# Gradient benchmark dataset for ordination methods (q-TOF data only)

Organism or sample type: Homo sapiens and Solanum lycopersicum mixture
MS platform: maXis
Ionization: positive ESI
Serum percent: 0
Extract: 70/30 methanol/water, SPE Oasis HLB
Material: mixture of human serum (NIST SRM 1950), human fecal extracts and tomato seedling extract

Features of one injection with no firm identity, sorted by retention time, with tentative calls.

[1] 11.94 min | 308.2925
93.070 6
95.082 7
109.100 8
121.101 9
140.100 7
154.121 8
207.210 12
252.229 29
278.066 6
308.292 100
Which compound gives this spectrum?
Fragments with one fitting formula: 121.101 C9H13+, 93.070 C7H9+.

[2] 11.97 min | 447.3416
149.096 17 C10H13O+
151.075 100 C9H11O2+
152.082 16 C9H12O2+•
165.088 13
175.111 10 C12H15O+
189.091 10 C12H13O2+
191.107 32 C12H15O2+
205.124 11
400.337 9
447.346 12 C28H47O4+ precursor
Identity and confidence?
[M+H]+ of C28H46O4; a weak lead is 13'-Carboxy-gamma-tocopherol, Cc1c(O)cc2c(c1C)OC(C)(CCCC(C)CCCC(C)CCCC(C)C(=O)O)CC2 or something close to it. Likely class: Prenol lipids.
Candidates for C28H46O4 [M+H]+, with the chance of each: 0.47 13'-Carboxy-gamma-tocopherol, Cc1c(O)cc2c(c1C)OC(C)(CCCC(C)CCCC(C)CCCC(C)C(=O)O)CC2; 0.11 CC1=C(C)C(=O)C(CCC(C)CCCC(C)CCCC(C)CCCC(C)C(=O)O)=CC1=O; 0.03 COc1cc(C)c2c(c1)CCC(C)(CCCC(C)CCCC(C)CCCC(C)C(=O)O)O2; 0.39 something else

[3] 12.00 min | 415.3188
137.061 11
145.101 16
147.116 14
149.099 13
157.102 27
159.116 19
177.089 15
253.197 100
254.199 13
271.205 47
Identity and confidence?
Ion C27H43O3+, likely [M+H]+ of C27H42O3; structure open.

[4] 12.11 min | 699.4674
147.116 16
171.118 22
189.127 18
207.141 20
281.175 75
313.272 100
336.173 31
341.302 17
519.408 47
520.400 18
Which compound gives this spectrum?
Precursor loses C6H12O6 to 519.408. Fragments with one fitting formula: 147.116 C11H15+.

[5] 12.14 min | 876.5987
262.253 100 C18H32N+
272.258 9 C16H34NO2+
485.369 9
504.479 7
516.478 29 C34H62NO2+
517.486 9
518.495 8
534.492 14
535.487 10
554.275 8
Annotation?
A weak lead: Hex2Cer 34:2;O3, C46H85NO14, [M+H]+. A better scan would help confirm this.

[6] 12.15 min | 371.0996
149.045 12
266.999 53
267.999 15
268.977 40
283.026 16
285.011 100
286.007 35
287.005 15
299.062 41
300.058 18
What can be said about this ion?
Likely siloxane background ion.

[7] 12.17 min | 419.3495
109.066 5
136.052 4
137.060 100 C8H9O2+
138.063 10
149.098 4
163.075 15 C10H11O2+
177.091 77 C11H13O2+
178.095 6
191.106 27 C12H15O2+
192.109 4
Which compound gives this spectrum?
[M+H]+ of C27H46O3; a weak lead is Cc1cc(O)cc2c1OC(C)(CCCC(C)CCCC(C)CCCC(C)CO)CC2 or something close to it. Likely class: Prenol lipids.
Candidates for C27H46O3 [M+H]+, with the chance of each: 0.40 Cc1cc(O)cc2c1OC(C)(CCCC(C)CCCC(C)CCCC(C)CO)CC2; 0.60 something else

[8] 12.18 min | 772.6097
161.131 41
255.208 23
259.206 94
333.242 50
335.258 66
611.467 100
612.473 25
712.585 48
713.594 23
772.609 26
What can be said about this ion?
Unassigned.
